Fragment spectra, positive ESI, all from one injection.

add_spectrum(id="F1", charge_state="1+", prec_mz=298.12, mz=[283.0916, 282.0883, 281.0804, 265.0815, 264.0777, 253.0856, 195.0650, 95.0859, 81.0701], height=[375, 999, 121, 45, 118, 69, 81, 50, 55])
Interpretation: Likely calcium adduct ion: CaC12H22N2O4+. Confidence 0.60. Elutes at 300 s.

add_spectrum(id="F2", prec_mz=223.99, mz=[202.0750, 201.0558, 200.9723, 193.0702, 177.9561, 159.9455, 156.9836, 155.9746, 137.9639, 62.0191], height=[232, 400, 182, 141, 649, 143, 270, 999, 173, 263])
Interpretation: Reads as inorganic or metal-containing ion. Confidence 0.80. Elutes at 301 s.

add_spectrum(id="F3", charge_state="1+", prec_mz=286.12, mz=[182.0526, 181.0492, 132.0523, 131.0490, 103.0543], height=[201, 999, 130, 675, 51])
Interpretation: Fragments with one fitting formula: 103.0543 C8H7+. Elutes at 301 s.

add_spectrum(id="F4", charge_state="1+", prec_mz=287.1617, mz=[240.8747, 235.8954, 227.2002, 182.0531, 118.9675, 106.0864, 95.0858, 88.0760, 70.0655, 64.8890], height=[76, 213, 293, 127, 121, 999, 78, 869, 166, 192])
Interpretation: Fragments with one fitting formula: 106.0864 C4H12NO2+, 95.0858 C7H11+, 88.0760 C4H10NO+, 70.0655 C4H8N+. Elutes at 304 s.

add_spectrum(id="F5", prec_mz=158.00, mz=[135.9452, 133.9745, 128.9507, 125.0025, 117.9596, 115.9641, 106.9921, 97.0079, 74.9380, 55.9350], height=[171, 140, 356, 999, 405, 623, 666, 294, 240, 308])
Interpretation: Reads as inorganic or metal-containing ion. A better scan would help confirm this. Confidence 0.78. Elutes at 306 s.

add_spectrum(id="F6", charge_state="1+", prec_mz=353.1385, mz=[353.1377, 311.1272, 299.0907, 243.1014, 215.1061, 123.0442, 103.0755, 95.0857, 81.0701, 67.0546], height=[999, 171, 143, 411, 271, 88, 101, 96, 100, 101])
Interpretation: Fragments with one fitting formula: 123.0442 C7H7O2+, 103.0755 C5H11O2+, 95.0857 C7H11+, 81.0701 C6H9+, 67.0546 C5H7+. Elutes at 306 s.

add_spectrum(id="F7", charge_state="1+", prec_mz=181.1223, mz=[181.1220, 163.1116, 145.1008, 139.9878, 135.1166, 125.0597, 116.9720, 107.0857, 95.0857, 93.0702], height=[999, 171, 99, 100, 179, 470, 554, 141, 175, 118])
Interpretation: Fragments with one fitting formula: 163.1116 C11H15O+, 135.1166 C10H15+, 125.0597 C7H9O2+, 107.0857 C8H11+, 95.0857 C7H11+, 93.0702 C7H9+. Elutes at 307 s.

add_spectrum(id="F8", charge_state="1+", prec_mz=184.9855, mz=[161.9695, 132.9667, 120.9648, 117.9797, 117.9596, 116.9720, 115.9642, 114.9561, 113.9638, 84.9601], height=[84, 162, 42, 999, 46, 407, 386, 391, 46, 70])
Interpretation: Reads as inorganic or metal-containing ion. Confidence 0.80. Elutes at 307 s.

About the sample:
Species: Euphorbiaceae
MS platform: Q-Exactive Plus
Preparation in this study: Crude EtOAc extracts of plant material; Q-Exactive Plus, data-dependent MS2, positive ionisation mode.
Extract: ethyl acetate
Setting: New Caledonia
Method: Q-Exactive Plus, ddMS2, positive mode
Material: plant crude extract
Title: New Caledonian Euphorbiaceae part1
MassIVE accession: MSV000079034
